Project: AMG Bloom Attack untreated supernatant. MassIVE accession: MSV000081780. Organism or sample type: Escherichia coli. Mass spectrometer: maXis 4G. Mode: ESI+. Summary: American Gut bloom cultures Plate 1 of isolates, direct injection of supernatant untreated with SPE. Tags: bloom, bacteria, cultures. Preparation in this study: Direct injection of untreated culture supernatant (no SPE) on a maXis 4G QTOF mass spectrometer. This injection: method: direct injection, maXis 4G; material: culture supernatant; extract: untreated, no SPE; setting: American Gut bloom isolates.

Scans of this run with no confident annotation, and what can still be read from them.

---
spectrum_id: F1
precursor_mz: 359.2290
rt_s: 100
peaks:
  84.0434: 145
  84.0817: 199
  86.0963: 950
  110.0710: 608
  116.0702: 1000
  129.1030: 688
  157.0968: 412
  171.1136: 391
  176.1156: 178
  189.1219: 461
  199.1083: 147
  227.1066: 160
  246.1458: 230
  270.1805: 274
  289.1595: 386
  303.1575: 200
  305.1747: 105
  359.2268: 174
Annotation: Ion C16H31N4O5+, likely [M+H]+ of C16H30N4O5; structure open. A better scan would help confirm this.
Fragment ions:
- 84.0817 = C5H10N+
- 86.0963 = C5H12N+
- 110.0710 = C5H8N3+
- 116.0702 = C5H10NO2+
- 129.1030 = C6H13N2O+
- 157.0968 = C7H13N2O2+
- 171.1136 = C8H15N2O2+
- 199.1083 = C9H15N2O3+
- 227.1066 = C13H13N3O+•
- 246.1458 = C10H20N3O4+
- 270.1805 = C13H24N3O3+ loss of C3H7NO2
- 305.1747 = C16H23N3O3+•
- 359.2268 = C16H31N4O5+ (precursor)

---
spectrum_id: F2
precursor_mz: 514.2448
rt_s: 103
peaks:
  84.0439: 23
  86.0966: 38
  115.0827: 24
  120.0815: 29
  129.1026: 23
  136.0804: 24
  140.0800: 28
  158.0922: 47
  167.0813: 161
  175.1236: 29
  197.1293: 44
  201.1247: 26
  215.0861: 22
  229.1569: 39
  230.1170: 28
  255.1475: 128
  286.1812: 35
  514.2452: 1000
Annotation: Ion C21H36N7O6S+, likely [M+H]+ of C21H35N7O6S; structure open.
Structure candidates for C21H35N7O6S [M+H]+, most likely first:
- 0.10 CSCCC(NC(=O)C1CCC(=O)N1)C(=O)N1CCCC1C(=O)NC(CCCNC(=N)N)C(=O)O (in silico)
- 0.90 none of these
Fragment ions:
- 84.0439 = C4H6NO+
- 86.0966 = C5H12N+
- 120.0815 = C8H10N+
- 129.1026 = C6H13N2O+
- 158.0922 = C6H12N3O2+
- 167.0813 = C8H11N2O2+
- 175.1236 = C11H15N2+
- 197.1293 = C10H17N2O2+
- 201.1247 = C9H17N2O3+
- 229.1569 = C14H19N3+•
- 514.2452 = C21H36N7O6S+ (precursor)

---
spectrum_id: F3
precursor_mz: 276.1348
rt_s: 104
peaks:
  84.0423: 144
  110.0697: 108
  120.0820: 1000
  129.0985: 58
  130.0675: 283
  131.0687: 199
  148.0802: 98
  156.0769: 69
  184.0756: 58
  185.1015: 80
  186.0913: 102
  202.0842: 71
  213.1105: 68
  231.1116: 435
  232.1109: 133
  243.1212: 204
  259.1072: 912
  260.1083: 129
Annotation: Composition C14H18N3O3+; not identified further. A better scan would help confirm this.

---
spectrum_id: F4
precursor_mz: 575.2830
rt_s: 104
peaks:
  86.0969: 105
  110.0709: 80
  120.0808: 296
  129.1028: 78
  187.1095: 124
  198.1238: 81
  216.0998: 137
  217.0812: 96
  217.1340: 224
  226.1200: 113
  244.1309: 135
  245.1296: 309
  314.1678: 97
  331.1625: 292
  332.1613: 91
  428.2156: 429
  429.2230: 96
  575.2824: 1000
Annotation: Likely NC(=O)CCC(NC(=O)C1CCCN1C(=O)C1CCCN1C(=O)C(N)Cc1ccccc1)C(=O)NC(CO)C(=O)O or a close isomer (C27H38N6O8, [M+H]+).
Structure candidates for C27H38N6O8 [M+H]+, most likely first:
- 0.74 NC(=O)CCC(NC(=O)C1CCCN1C(=O)C1CCCN1C(=O)C(N)Cc1ccccc1)C(=O)NC(CO)C(=O)O
- 0.26 none of these
Fragment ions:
- 86.0969 = C5H12N+
- 110.0709 = C5H8N3+
- 120.0808 = C8H10N+
- 129.1028 = C6H13N2O+
- 187.1095 = C11H13N3+•
- 198.1238 = C9H16N3O2+
- 217.0812 = C8H13N2O5+
- 217.1340 = C13H17N2O+
- 245.1296 = C14H17N2O2+
- 314.1678 = C9H24N5O7+
- 331.1625 = C13H23N4O6+
- 332.1613 = C17H22N3O4+
- 575.2824 = C27H39N6O8+ (precursor)

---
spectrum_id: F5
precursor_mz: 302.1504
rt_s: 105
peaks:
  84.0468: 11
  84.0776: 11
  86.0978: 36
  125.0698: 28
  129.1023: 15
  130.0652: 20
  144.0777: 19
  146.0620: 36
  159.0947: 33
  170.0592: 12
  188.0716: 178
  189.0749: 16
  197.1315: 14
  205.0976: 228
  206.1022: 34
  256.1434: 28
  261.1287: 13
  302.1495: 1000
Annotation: [M+H]+ of C16H19N3O3; a weak lead is prolyltryptophan, O=C(O)C(Cc1c[nH]c2ccccc12)NC(=O)C1CCCN1 or something close to it. Class: Carboxylic acids and derivatives.
Structure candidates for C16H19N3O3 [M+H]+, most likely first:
- 0.66 prolyltryptophan, O=C(O)C(Cc1c[nH]c2ccccc12)NC(=O)C1CCCN1
- 0.34 none of these
Fragment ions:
- 129.1023 = C6H13N2O+
- 130.0652 = C9H8N+
- 144.0777 = C5H10N3O2+
- 170.0592 = C11H8NO+
- 188.0716 = C11H10NO2+
- 197.1315 = C15H17+
- 205.0976 = C11H13N2O2+ loss of C5H7NO
- 256.1434 = C15H18N3O+ loss of CH2O2
- 302.1495 = C16H20N3O3+ (precursor)

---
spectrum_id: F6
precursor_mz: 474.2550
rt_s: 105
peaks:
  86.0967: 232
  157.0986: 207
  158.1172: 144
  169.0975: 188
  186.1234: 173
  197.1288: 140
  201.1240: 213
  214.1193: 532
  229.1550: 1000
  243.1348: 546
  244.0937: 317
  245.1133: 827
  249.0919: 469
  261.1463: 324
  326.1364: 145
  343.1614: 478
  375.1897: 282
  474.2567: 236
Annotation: Ion C20H36N5O8+, likely [M+H]+ of C20H35N5O8; structure open. A better scan would help confirm this.
Fragment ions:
- 86.0967 = C5H12N+
- 158.1172 = C8H16NO2+
- 169.0975 = C8H13N2O2+
- 186.1234 = C8H16N3O2+
- 197.1288 = C10H17N2O2+
- 201.1240 = C9H17N2O3+
- 214.1193 = C9H16N3O3+
- 229.1550 = C11H21N2O3+
- 243.1348 = C11H19N2O4+
- 244.0937 = C9H14N3O5+
- 245.1133 = C10H17N2O5+
- 249.0919 = C17H13O2+
- 261.1463 = C11H21N2O5+
- 343.1614 = C14H23N4O6+
- 474.2567 = C20H36N5O8+ (precursor)

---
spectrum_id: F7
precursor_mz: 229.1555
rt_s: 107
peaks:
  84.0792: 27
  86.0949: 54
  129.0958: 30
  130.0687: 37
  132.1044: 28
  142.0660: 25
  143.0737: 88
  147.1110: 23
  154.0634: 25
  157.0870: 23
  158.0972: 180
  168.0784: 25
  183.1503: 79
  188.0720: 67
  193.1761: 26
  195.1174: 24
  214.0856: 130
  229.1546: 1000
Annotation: Ion formula probably C11H21N2O3+. Possibly formed in the source.

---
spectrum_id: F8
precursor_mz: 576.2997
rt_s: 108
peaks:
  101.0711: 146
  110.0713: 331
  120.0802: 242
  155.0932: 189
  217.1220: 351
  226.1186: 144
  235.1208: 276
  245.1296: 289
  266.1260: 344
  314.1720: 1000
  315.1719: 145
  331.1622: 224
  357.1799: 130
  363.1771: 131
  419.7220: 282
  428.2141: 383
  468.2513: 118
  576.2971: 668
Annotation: By mass alone: 120.0802 C8H10N+, 101.0711 C4H9N2O+. Possible markers: 120.0802 (phenylalanine immonium). Formula: undetermined. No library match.

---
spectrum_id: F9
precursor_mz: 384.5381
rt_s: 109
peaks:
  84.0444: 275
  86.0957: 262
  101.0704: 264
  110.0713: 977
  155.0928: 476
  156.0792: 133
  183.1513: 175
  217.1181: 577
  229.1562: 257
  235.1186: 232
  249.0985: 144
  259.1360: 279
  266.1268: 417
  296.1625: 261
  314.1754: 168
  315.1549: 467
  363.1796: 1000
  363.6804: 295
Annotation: By mass alone: 101.0704 C4H9N2O+, 86.0957 C5H12N+, 84.0444 C4H6NO+. Possible markers: 86.0957 (leucine or isoleucine immonium), 84.0444 (glutamate or glutamine fragment). Formula: undetermined. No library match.

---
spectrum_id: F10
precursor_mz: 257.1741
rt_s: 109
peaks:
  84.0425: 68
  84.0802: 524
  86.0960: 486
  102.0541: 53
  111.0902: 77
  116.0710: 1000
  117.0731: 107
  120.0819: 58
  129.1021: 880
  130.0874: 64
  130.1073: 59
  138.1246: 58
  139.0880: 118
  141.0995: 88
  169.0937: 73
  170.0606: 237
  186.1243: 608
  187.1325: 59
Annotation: By mass alone: 86.0960 C5H12N+, 84.0802 C5H10N+. Possible markers: 86.0960 (leucine or isoleucine immonium), 84.0802 (lysine or pipecolate immonium). Formula: undetermined. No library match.

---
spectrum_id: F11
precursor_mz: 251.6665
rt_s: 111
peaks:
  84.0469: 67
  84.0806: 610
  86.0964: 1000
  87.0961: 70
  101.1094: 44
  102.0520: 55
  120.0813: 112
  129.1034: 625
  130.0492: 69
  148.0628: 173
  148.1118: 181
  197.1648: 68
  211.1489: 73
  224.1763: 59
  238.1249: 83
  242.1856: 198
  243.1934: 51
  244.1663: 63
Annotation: Formula: undetermined. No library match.

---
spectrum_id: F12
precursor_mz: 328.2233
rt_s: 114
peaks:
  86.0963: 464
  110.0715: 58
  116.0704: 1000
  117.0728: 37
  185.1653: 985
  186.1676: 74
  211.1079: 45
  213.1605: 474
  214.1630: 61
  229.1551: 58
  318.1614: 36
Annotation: [M+H]+ of C16H29N3O4; a weak lead is Leu-Val-Pro, CC(C)CC(N)C(=O)NC(C(=O)N1CCCC1C(=O)O)C(C)C or something close to it.
Structure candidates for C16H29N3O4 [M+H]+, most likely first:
- 0.10 Ile-Val-Pro, CCC(C)C(N)C(=O)NC(C(=O)N1CCCC1C(=O)O)C(C)C
- 0.08 Val-Ile-Pro, CCC(C)C(NC(=O)C(N)C(C)C)C(=O)N1CCCC1C(=O)O
- 0.06 Leu-Val-Pro, CC(C)CC(N)C(=O)NC(C(=O)N1CCCC1C(=O)O)C(C)C
- 0.04 Val-Leu-Pro, CC(C)CC(NC(=O)C(N)C(C)C)C(=O)N1CCCC1C(=O)O
- 0.72 none of these
Fragment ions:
- 86.0963 = C5H12N+
- 110.0715 = C5H8N3+
- 116.0704 = C5H10NO2+
- 185.1653 = C10H21N2O+
- 211.1079 = C10H15N2O3+
- 213.1605 = C11H21N2O2+
- 229.1551 = C11H21N2O3+ loss of C5H9NO

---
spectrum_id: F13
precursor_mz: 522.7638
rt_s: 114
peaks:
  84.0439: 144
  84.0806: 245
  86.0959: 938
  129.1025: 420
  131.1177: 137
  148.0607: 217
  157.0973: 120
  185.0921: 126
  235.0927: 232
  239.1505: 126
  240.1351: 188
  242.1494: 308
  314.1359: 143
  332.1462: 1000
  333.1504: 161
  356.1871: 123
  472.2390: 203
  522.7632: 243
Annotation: By mass alone: 86.0959 C5H12N+, 84.0806 C5H10N+, 84.0439 C4H6NO+. Possible markers: 86.0959 (leucine or isoleucine immonium), 84.0806 (lysine or pipecolate immonium). Formula: undetermined. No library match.

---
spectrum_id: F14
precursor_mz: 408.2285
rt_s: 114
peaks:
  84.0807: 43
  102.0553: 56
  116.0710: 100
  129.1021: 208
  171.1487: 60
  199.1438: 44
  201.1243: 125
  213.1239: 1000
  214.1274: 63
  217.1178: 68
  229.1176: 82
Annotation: By mass alone: 116.0710 C5H10NO2+, 102.0553 C4H8NO2+. Formula: undetermined. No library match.

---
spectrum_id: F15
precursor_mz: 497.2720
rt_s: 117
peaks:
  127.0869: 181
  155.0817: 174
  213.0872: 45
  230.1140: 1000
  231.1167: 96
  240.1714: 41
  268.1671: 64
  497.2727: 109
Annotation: [M+H]+ of C22H36N6O7; a weak lead is CCC(C)C(NC(=O)C1CCCN1C(=O)CN)C(=O)N1CCCC1C(=O)NC(CC(N)=O)C(=O)O or something close to it. Class: Polypeptides.
Structure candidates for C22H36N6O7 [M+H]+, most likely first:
- 0.30 CCC(C)C(NC(=O)C1CCCN1C(=O)CN)C(=O)N1CCCC1C(=O)NC(CC(N)=O)C(=O)O
- 0.10 CC(C)CC(NC(=O)C1CCCN1C(=O)CN)C(=O)N1CCCC1C(=O)NC(CC(N)=O)C(=O)O (in silico)
- 0.60 none of these
Fragment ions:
- 127.0869 = C6H11N2O+
- 155.0817 = C7H11N2O2+
- 230.1140 = C9H16N3O4+
- 240.1714 = C12H22N3O2+
- 497.2727 = C22H37N6O7+ (precursor)
